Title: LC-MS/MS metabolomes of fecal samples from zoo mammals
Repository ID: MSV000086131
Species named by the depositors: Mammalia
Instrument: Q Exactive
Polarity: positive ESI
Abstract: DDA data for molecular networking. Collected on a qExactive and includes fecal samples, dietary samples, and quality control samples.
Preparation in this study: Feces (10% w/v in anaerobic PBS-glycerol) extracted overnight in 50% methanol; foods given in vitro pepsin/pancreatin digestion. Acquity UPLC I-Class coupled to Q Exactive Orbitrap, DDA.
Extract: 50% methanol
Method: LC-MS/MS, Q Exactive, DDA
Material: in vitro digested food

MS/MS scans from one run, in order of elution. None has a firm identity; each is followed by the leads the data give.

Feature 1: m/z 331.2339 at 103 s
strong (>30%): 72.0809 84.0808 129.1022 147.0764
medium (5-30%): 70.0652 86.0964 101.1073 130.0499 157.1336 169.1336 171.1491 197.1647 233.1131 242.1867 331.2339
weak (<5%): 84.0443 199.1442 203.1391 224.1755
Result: [M+H]+ of C15H30N4O4; a weak lead is Lys-Ala-Leu, CC(C)CC(NC(=O)C(C)NC(=O)C(N)CCCCN)C(=O)O or something close to it. Class: Polypeptides. (p = 0.52).
Peaks:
- 331.2339 = precursor
- 242.1867 = C12H24N3O2+
- 197.1647 = C11H21N2O+
- 171.1491 = C9H19N2O+
- 169.1336 = C9H17N2O+
- 157.1336 = C8H17N2O+
- 147.0764 = C5H11N2O3+
- 130.0499 = C5H8NO3+
- 129.1022 = C6H13N2O+
- 101.1073 = C5H13N2+
- 86.0964 = C5H12N+
- 84.0808 = C5H10N+
- 84.0443 = C4H6NO+
- 72.0809 = C4H10N+
- 70.0652 = C4H8N+
Possible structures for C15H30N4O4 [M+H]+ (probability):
- Lys-Ala-Ile, CCC(C)C(NC(=O)C(C)NC(=O)C(N)CCCCN)C(=O)O (0.30)
- Lys-Ala-Leu, CC(C)CC(NC(=O)C(C)NC(=O)C(N)CCCCN)C(=O)O (0.12)
- Lys-Ile-Ala, CCC(C)C(NC(=O)C(N)CCCCN)C(=O)NC(C)C(=O)O (0.05)
- something else (0.53)

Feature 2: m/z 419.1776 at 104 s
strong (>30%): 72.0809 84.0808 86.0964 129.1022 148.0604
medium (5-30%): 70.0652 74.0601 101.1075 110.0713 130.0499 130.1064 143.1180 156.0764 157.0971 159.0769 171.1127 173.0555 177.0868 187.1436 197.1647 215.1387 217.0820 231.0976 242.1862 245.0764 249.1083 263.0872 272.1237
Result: [M+H]+ of C16H26N4O9; a weak lead is CC(C)C(N)C(=O)NCC(=O)NC(CC(=O)O)C(=O)NC(CCC(=O)O)C(=O)O or something close to it. Class: Polypeptides. (p = 0.53).
Peaks:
- 272.1237 = C11H18N3O5+
- 263.0872 = C9H15N2O7+
- 249.1083 = C9H17N2O6+
- 245.0764 = C9H13N2O6+
- 242.1862 = C12H24N3O2+
- 231.0976 = C9H15N2O5+
- 217.0820 = C8H13N2O5+
- 215.1387 = C10H19N2O3+
- 197.1647 = C11H21N2O+
- 187.1436 = C9H19N2O2+
- 177.0868 = C6H13N2O4+
- 173.0555 = C6H9N2O4+
- 171.1127 = C8H15N2O2+
- 159.0769 = C6H11N2O3+
- 157.0971 = C7H13N2O2+
- 156.0764 = C6H10N3O2+
- 148.0604 = C5H10NO4+
- 143.1180 = C7H15N2O+
- 130.0499 = C5H8NO3+
- 129.1022 = C6H13N2O+
- 110.0713 = C5H8N3+
- 101.1075 = C5H13N2+
- 86.0964 = C5H12N+
- 84.0808 = C5H10N+
- 74.0601 = C3H8NO+
- 72.0809 = C4H10N+
- 70.0652 = C4H8N+
Possible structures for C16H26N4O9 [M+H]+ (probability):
- CC(C)C(N)C(=O)NCC(=O)NC(CC(=O)O)C(=O)NC(CCC(=O)O)C(=O)O (0.53)
- something else (0.47)

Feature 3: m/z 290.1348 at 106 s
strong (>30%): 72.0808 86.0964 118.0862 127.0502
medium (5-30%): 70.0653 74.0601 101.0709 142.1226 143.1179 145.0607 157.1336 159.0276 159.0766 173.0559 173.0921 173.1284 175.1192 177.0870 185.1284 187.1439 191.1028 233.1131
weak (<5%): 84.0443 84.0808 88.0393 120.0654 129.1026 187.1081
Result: [M+H]+ of C11H19N3O6; a weak lead is Asp-Gly-Val, CC(C)C(NC(=O)CNC(=O)C(N)CC(=O)O)C(=O)O or something close to it. (p = 0.56).
Peaks:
- 233.1131 = C9H17N2O5+
- 191.1028 = C7H15N2O4+
- 187.1439 = C9H19N2O2+
- 187.1081 = C8H15N2O3+
- 185.1284 = C9H17N2O2+
- 177.0870 = C6H13N2O4+
- 173.1284 = C8H17N2O2+
- 173.0921 = C7H13N2O3+
- 173.0559 = C6H9N2O4+
- 159.0766 = C6H11N2O3+
- 159.0276 = C4H5N3O4+•
- 157.1336 = C8H17N2O+
- 145.0607 = C5H9N2O3+
- 143.1179 = C7H15N2O+
- 142.1226 = C8H16NO+
- 127.0502 = C5H7N2O2+
- 118.0862 = C5H12NO2+
- 101.0709 = C4H9N2O+
- 86.0964 = C5H12N+
- 74.0601 = C3H8NO+
- 72.0808 = C4H10N+
- 70.0653 = C4H8N+
Possible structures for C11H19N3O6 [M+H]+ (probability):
- Asp-Gly-Val, CC(C)C(NC(=O)CNC(=O)C(N)CC(=O)O)C(=O)O (0.56)
- something else (0.44)

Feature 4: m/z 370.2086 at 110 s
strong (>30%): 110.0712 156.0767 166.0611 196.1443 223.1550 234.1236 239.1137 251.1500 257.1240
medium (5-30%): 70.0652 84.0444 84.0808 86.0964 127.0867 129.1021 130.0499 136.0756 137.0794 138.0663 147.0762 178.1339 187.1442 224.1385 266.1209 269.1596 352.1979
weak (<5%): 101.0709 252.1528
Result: [M+H]+ of C16H27N5O5; a weak lead is CCC(C)C(NC(=O)C(N)Cc1cnc[nH]1)C(=O)NC(C(=O)O)C(C)O or something close to it. (p = 0.50).
Peaks:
- 352.1979 = C16H26N5O4+
- 257.1240 = C10H17N4O4+
- 251.1500 = C12H19N4O2+
- 239.1137 = C10H15N4O3+
- 234.1236 = C12H16N3O2+
- 224.1385 = C11H18N3O2+
- 223.1550 = C11H19N4O+
- 196.1443 = C10H18N3O+
- 187.1442 = C9H19N2O2+
- 178.1339 = C10H16N3+
- 166.0611 = C7H8N3O2+
- 156.0767 = C6H10N3O2+
- 147.0762 = C5H11N2O3+
- 138.0663 = C6H8N3O+
- 136.0756 = C8H10NO+
- 130.0499 = C5H8NO3+
- 129.1021 = C6H13N2O+
- 127.0867 = C6H11N2O+
- 110.0712 = C5H8N3+
- 101.0709 = C4H9N2O+
- 86.0964 = C5H12N+
- 84.0808 = C5H10N+
- 84.0444 = C4H6NO+
- 70.0652 = C4H8N+

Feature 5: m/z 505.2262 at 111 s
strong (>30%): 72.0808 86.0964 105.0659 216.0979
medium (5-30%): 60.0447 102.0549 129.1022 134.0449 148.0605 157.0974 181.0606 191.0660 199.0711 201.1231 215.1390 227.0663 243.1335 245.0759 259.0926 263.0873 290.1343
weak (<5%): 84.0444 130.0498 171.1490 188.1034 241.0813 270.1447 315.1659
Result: Fragments with one fitting formula: 157.0974 C7H13N2O2+, 148.0605 C5H10NO4+, 129.1022 C6H13N2O+, 105.0659 C3H9N2O2+, 102.0549 C4H8NO2+, 86.0964 C5H12N+, 72.0808 C4H10N+, 60.0447 C2H6NO+. Often a marker: 86.0964 (leucine or isoleucine immonium); isomers are possible.

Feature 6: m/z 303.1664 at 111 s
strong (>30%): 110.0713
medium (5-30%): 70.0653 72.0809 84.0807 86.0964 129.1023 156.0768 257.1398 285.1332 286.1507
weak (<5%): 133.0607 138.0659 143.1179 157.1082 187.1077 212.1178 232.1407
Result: Likely formula C12H22N4O5 ([M+H]+, ion C12H23N4O5+). (p = 0.72).
Peaks:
- 187.1077 = C8H15N2O3+
- 156.0768 = C6H10N3O2+
- 143.1179 = C7H15N2O+
- 133.0607 = C4H9N2O3+
- 129.1023 = C6H13N2O+
- 110.0713 = C5H8N3+
- 86.0964 = C5H12N+
- 84.0807 = C5H10N+
- 72.0809 = C4H10N+
- 70.0653 = C4H8N+
Possible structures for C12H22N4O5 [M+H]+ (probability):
- Val-Ala-Asn, CC(NC(=O)C(N)C(C)C)C(=O)NC(CC(N)=O)C(=O)O (0.23)
- something else (0.77)

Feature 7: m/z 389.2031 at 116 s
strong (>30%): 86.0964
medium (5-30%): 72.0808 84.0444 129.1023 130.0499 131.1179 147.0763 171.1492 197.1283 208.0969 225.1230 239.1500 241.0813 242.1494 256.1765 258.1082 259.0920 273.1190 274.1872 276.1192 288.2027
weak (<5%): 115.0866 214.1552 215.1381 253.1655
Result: [M+H]+ of C16H28N4O7; a weak lead is Leu-Gln-Glu, CC(C)CC(N)C(=O)NC(CCC(N)=O)C(=O)NC(CCC(=O)O)C(=O)O or something close to it. (p = 0.51).
Peaks:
- 276.1192 = C10H18N3O6+
- 273.1190 = C10H17N4O5+
- 259.0920 = C10H15N2O6+
- 258.1082 = C10H16N3O5+
- 242.1494 = C11H20N3O3+
- 241.0813 = C10H13N2O5+
- 239.1500 = C11H19N4O2+
- 225.1230 = C11H17N2O3+
- 214.1552 = C10H20N3O2+
- 208.0969 = C11H14NO3+
- 197.1283 = C10H17N2O2+
- 171.1492 = C9H19N2O+
- 147.0763 = C5H11N2O3+
- 131.1179 = C6H15N2O+
- 130.0499 = C5H8NO3+
- 129.1023 = C6H13N2O+
- 86.0964 = C5H12N+
- 84.0444 = C4H6NO+
- 72.0808 = C4H10N+
Possible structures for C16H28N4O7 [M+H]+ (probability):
- Ile-Gln-Glu, CCC(C)C(N)C(=O)NC(CCC(N)=O)C(=O)NC(CCC(=O)O)C(=O)O (0.17)
- Leu-Gln-Glu, CC(C)CC(N)C(=O)NC(CCC(N)=O)C(=O)NC(CCC(=O)O)C(=O)O (0.11)
- something else (0.72)

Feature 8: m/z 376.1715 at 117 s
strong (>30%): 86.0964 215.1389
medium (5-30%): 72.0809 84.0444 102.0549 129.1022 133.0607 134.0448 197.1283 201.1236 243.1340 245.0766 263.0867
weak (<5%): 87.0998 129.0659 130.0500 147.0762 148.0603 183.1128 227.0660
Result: [M+H]+ of C15H25N3O8; a weak lead is Ile-Glu-Asp, CCC(C)C(N)C(=O)NC(CCC(=O)O)C(=O)NC(CC(=O)O)C(=O)O or something close to it. Class: Polypeptides. (p = 0.52).
Peaks:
- 263.0867 = C9H15N2O7+
- 245.0766 = C9H13N2O6+
- 243.1340 = C11H19N2O4+
- 215.1389 = C10H19N2O3+
- 201.1236 = C9H17N2O3+
- 197.1283 = C10H17N2O2+
- 148.0603 = C5H10NO4+
- 134.0448 = C4H8NO4+
- 133.0607 = C4H9N2O3+
- 129.1022 = C6H13N2O+
- 102.0549 = C4H8NO2+
- 86.0964 = C5H12N+
- 84.0444 = C4H6NO+
- 72.0809 = C4H10N+
Possible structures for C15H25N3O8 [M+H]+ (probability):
- Ile-Glu-Asp, CCC(C)C(N)C(=O)NC(CCC(=O)O)C(=O)NC(CC(=O)O)C(=O)O (0.33)
- Leu-Glu-Asp, CC(C)CC(N)C(=O)NC(CCC(=O)O)C(=O)NC(CC(=O)O)C(=O)O (0.05)
- something else (0.62)

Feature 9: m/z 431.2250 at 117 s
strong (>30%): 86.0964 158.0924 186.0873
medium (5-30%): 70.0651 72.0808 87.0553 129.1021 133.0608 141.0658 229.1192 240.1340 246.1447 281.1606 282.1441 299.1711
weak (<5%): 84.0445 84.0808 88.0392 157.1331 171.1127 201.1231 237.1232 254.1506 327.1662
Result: Ion formula probably C17H31N6O7+. (p = 0.80).
Peaks:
- 299.1711 = C13H23N4O4+
- 282.1441 = C13H20N3O4+
- 281.1606 = C13H21N4O3+
- 246.1447 = C10H20N3O4+
- 240.1340 = C11H18N3O3+
- 201.1231 = C9H17N2O3+
- 186.0873 = C7H12N3O3+
- 158.0924 = C6H12N3O2+
- 157.1331 = C8H17N2O+
- 141.0658 = C6H9N2O2+
- 133.0608 = C4H9N2O3+
- 129.1021 = C6H13N2O+
- 87.0553 = C3H7N2O+
- 86.0964 = C5H12N+
- 72.0808 = C4H10N+
- 70.0651 = C4H8N+

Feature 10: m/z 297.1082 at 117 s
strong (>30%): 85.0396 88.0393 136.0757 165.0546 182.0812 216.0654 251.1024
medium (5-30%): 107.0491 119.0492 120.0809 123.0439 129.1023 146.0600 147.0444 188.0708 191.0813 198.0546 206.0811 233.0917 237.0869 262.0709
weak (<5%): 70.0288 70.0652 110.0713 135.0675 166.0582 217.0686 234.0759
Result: Likely Aspartyltyrosine, NC(CC(=O)O)C(=O)NC(Cc1ccc(O)cc1)C(=O)O or a close isomer (C13H16N2O6, [M+H]+). Class: Carboxylic acids and derivatives. (p = 0.72).
Peaks:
- 262.0709 = C13H12NO5+
- 251.1024 = C12H15N2O4+
- 237.0869 = C11H13N2O4+
- 234.0759 = C12H12NO4+
- 233.0917 = C12H13N2O3+
- 216.0654 = C12H10NO3+
- 206.0811 = C11H12NO3+
- 198.0546 = C12H8NO2+
- 191.0813 = C10H11N2O2+
- 188.0708 = C11H10NO2+
- 182.0812 = C9H12NO3+
- 165.0546 = C9H9O3+
- 147.0444 = C9H7O2+
- 146.0600 = C9H8NO+
- 136.0757 = C8H10NO+
- 129.1023 = C6H13N2O+
- 123.0439 = C7H7O2+
- 120.0809 = C8H10N+
- 119.0492 = C8H7O+
- 107.0491 = C7H7O+
- 88.0393 = C3H6NO2+
- 85.0396 = C3H5N2O+
- 70.0652 = C4H8N+
- 70.0288 = C3H4NO+
Possible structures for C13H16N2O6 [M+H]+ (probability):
- Aspartyltyrosine, NC(CC(=O)O)C(=O)NC(Cc1ccc(O)cc1)C(=O)O (0.72)
- NC(CC(=O)NC(Cc1ccc(O)cc1)C(=O)O)C(=O)O (0.04)
- something else (0.24)

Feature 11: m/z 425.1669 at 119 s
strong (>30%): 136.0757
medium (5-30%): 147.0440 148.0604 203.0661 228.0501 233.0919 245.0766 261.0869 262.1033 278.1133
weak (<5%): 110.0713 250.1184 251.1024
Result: [M+H]+ of C18H24N4O8; a weak lead is Tyr-Asn-Glu, NC(=O)CC(NC(=O)C(N)Cc1ccc(O)cc1)C(=O)NC(CCC(=O)O)C(=O)O or something close to it. (p = 0.57).
Peaks:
- 278.1133 = C13H16N3O4+
- 262.1033 = C9H16N3O6+
- 261.0869 = C13H13N2O4+
- 251.1024 = C12H15N2O4+
- 245.0766 = C9H13N2O6+
- 233.0919 = C12H13N2O3+
- 228.0501 = C9H10NO6+
- 203.0661 = C7H11N2O5+
- 148.0604 = C5H10NO4+
- 147.0440 = C9H7O2+
- 136.0757 = C8H10NO+
Possible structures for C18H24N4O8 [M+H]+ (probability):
- Tyr-Asn-Glu, NC(=O)CC(NC(=O)C(N)Cc1ccc(O)cc1)C(=O)NC(CCC(=O)O)C(=O)O (0.57)
- something else (0.43)

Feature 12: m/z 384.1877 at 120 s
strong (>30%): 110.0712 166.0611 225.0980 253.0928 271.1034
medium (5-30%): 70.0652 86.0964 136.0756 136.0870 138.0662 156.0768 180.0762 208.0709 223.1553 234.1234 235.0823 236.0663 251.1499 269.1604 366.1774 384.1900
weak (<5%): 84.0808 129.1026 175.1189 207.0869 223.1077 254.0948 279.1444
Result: [M+H]+ of C16H25N5O6; a weak lead is CC(C)CC(NC(=O)C(Cc1cnc[nH]1)NC(=O)C(N)CC(=O)O)C(=O)O or something close to it. Class: Polypeptides. (p = 0.50).
Peaks:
- 384.1900 = precursor
- 366.1774 = C16H24N5O5+
- 271.1034 = C10H15N4O5+
- 269.1604 = C12H21N4O3+
- 253.0928 = C10H13N4O4+
- 251.1499 = C12H19N4O2+
- 236.0663 = C10H10N3O4+
- 235.0823 = C10H11N4O3+
- 234.1234 = C12H16N3O2+
- 225.0980 = C9H13N4O3+
- 223.1553 = C11H19N4O+
- 223.1077 = C11H15N2O3+
- 208.0709 = C9H10N3O3+
- 180.0762 = C8H10N3O2+
- 175.1189 = C6H15N4O2+
- 166.0611 = C7H8N3O2+
- 156.0768 = C6H10N3O2+
- 138.0662 = C6H8N3O+
- 136.0870 = C7H10N3+
- 136.0756 = C8H10NO+
- 129.1026 = C6H13N2O+
- 110.0712 = C5H8N3+
- 86.0964 = C5H12N+
- 84.0808 = C5H10N+
- 70.0652 = C4H8N+

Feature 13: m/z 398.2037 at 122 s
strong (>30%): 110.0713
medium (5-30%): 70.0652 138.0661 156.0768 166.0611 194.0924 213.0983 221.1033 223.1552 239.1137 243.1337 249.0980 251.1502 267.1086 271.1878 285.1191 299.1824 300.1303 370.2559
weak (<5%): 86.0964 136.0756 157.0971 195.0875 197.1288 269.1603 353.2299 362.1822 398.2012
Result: [M+H]+ of C17H27N5O6; a weak lead is CC(C)CC(NC(=O)C(CCC(=O)O)NC(=O)C(N)Cc1cnc[nH]1)C(=O)O or something close to it. Class: Polypeptides. (p = 0.52).
Peaks:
- 398.2012 = precursor
- 362.1822 = C17H24N5O4+
- 300.1303 = C11H18N5O5+
- 285.1191 = C11H17N4O5+
- 267.1086 = C11H15N4O4+
- 251.1502 = C12H19N4O2+
- 249.0980 = C11H13N4O3+
- 243.1337 = C11H19N2O4+
- 239.1137 = C10H15N4O3+
- 223.1552 = C11H19N4O+
- 221.1033 = C10H13N4O2+
- 213.0983 = C8H13N4O3+
- 194.0924 = C9H12N3O2+
- 166.0611 = C7H8N3O2+
- 157.0971 = C7H13N2O2+
- 156.0768 = C6H10N3O2+
- 138.0661 = C6H8N3O+
- 136.0756 = C8H10NO+
- 110.0713 = C5H8N3+
- 86.0964 = C5H12N+
- 70.0652 = C4H8N+

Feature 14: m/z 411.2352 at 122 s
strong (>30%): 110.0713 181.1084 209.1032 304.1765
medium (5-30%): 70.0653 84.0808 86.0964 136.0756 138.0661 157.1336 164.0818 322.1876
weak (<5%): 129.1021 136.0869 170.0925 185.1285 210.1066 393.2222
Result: Likely formula C18H30N6O5 ([M+H]+, ion C18H31N6O5+). Class: Polypeptides. (p = 0.87).
Peaks:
- 322.1876 = C15H24N5O3+
- 304.1765 = C15H22N5O2+
- 209.1032 = C9H13N4O2+
- 185.1285 = C9H17N2O2+
- 181.1084 = C8H13N4O+
- 170.0925 = C7H12N3O2+
- 164.0818 = C8H10N3O+
- 157.1336 = C8H17N2O+
- 138.0661 = C6H8N3O+
- 136.0869 = C7H10N3+
- 136.0756 = C8H10NO+
- 129.1021 = C6H13N2O+
- 110.0713 = C5H8N3+
- 86.0964 = C5H12N+
- 84.0808 = C5H10N+
- 70.0653 = C4H8N+
Possible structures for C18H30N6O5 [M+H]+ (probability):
- CC(C)CC(NC(=O)C(Cc1cnc[nH]1)NC(=O)C(C)N)C(=O)NC(C)C(=O)O (in silico) (0.07)
- CCC(C)C(NC(=O)C(Cc1cnc[nH]1)NC(=O)C(C)N)C(=O)NC(C)C(=O)O (in silico) (0.05)
- something else (0.88)

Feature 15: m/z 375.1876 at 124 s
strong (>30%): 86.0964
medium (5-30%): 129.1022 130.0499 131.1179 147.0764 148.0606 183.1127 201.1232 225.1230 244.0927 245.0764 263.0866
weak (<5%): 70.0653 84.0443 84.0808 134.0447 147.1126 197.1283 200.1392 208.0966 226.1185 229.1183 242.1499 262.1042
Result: [M+H]+ of C15H26N4O7; a weak lead is Leu-Asp-Gln, CC(C)CC(N)C(=O)NC(CC(=O)O)C(=O)NC(CCC(N)=O)C(=O)O or something close to it. (p = 0.52).
Peaks:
- 263.0866 = C9H15N2O7+
- 245.0764 = C9H13N2O6+
- 244.0927 = C9H14N3O5+
- 242.1499 = C11H20N3O3+
- 226.1185 = C10H16N3O3+
- 225.1230 = C11H17N2O3+
- 201.1232 = C9H17N2O3+
- 183.1127 = C9H15N2O2+
- 148.0606 = C5H10NO4+
- 147.0764 = C5H11N2O3+
- 134.0447 = C4H8NO4+
- 131.1179 = C6H15N2O+
- 130.0499 = C5H8NO3+
- 129.1022 = C6H13N2O+
- 86.0964 = C5H12N+
- 84.0808 = C5H10N+

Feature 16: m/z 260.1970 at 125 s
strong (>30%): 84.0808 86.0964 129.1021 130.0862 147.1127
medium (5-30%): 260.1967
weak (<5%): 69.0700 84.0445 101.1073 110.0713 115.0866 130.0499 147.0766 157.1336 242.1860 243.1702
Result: Likely formula C12H25N3O3 ([M+H]+, ion C12H26N3O3+). (p = 1.00).
Peaks:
- 260.1967 = precursor
- 147.1127 = C6H15N2O2+
- 147.0766 = C5H11N2O3+
- 130.0862 = C6H12NO2+
- 129.1021 = C6H13N2O+
- 115.0866 = C5H11N2O+
- 101.1073 = C5H13N2+
- 86.0964 = C5H12N+
- 84.0808 = C5H10N+
Possible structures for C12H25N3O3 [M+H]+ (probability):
- isoleucyl-lysine, CCC(C)C(N)C(=O)NC(CCCCN)C(=O)O (0.20)
- leucyllysine, CC(C)CC(N)C(=O)NC(CCCCN)C(=O)O (0.12)
- something else (0.68)

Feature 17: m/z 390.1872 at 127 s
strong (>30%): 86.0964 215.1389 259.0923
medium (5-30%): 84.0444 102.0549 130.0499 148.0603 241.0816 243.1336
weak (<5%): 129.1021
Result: [M+H]+ of C16H27N3O8; a weak lead is Leu-Glu-Glu, CC(C)CC(N)C(=O)NC(CCC(=O)O)C(=O)NC(CCC(=O)O)C(=O)O or something close to it. Class: Polypeptides. (p = 0.52).
Peaks:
- 259.0923 = C10H15N2O6+
- 243.1336 = C11H19N2O4+
- 241.0816 = C10H13N2O5+
- 215.1389 = C10H19N2O3+
- 148.0603 = C5H10NO4+
- 130.0499 = C5H8NO3+
- 129.1021 = C6H13N2O+
- 102.0549 = C4H8NO2+
- 86.0964 = C5H12N+
- 84.0444 = C4H6NO+
Possible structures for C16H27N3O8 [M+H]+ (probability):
- Leu-Glu-Glu, CC(C)CC(N)C(=O)NC(CCC(=O)O)C(=O)NC(CCC(=O)O)C(=O)O (0.40)
- Ile-Glu-Glu, CCC(C)C(N)C(=O)NC(CCC(=O)O)C(=O)NC(CCC(=O)O)C(=O)O (0.06)
- something else (0.54)

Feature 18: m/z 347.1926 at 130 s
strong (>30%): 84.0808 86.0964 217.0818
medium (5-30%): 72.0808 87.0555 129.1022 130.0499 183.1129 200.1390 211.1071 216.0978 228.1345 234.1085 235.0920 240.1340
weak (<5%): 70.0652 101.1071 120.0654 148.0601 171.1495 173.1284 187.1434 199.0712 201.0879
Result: [M+H]+ of C14H26N4O6; a weak lead is Ile-Asn-Thr, CCC(C)C(N)C(=O)NC(CC(N)=O)C(=O)NC(C(=O)O)C(C)O or something close to it. Class: Polypeptides. (p = 0.52).
Peaks:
- 240.1340 = C11H18N3O3+
- 235.0920 = C8H15N2O6+
- 234.1085 = C8H16N3O5+
- 228.1345 = C10H18N3O3+
- 217.0818 = C8H13N2O5+
- 216.0978 = C8H14N3O4+
- 211.1071 = C10H15N2O3+
- 200.1390 = C9H18N3O2+
- 183.1129 = C9H15N2O2+
- 148.0601 = C5H10NO4+
- 130.0499 = C5H8NO3+
- 129.1022 = C6H13N2O+
- 101.1071 = C5H13N2+
- 87.0555 = C3H7N2O+
- 86.0964 = C5H12N+
- 84.0808 = C5H10N+
- 72.0808 = C4H10N+
Possible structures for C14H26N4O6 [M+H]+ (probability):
- Ile-Asn-Thr, CCC(C)C(N)C(=O)NC(CC(N)=O)C(=O)NC(C(=O)O)C(C)O (0.42)
- Leu-Asn-Thr, CC(C)CC(N)C(=O)NC(CC(N)=O)C(=O)NC(C(=O)O)C(C)O (0.07)
- something else (0.51)

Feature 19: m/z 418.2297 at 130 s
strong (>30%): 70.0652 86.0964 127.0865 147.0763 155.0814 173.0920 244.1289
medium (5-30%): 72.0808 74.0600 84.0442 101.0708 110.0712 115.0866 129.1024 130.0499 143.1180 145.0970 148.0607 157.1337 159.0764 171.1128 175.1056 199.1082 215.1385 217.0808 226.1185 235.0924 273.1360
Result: Ion formula probably C17H32N5O7+. (p = 0.53).
Peaks:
- 244.1289 = C10H18N3O4+
- 235.0924 = C8H15N2O6+
- 226.1185 = C10H16N3O3+
- 215.1385 = C10H19N2O3+
- 199.1082 = C9H15N2O3+
- 173.0920 = C7H13N2O3+
- 171.1128 = C8H15N2O2+
- 159.0764 = C6H11N2O3+
- 157.1337 = C8H17N2O+
- 155.0814 = C7H11N2O2+
- 148.0607 = C5H10NO4+
- 147.0763 = C5H11N2O3+
- 145.0970 = C6H13N2O2+
- 143.1180 = C7H15N2O+
- 130.0499 = C5H8NO3+
- 129.1024 = C6H13N2O+
- 127.0865 = C6H11N2O+
- 115.0866 = C5H11N2O+
- 110.0712 = C5H8N3+
- 101.0708 = C4H9N2O+
- 86.0964 = C5H12N+
- 84.0442 = C4H6NO+
- 74.0600 = C3H8NO+
- 72.0808 = C4H10N+
- 70.0652 = C4H8N+
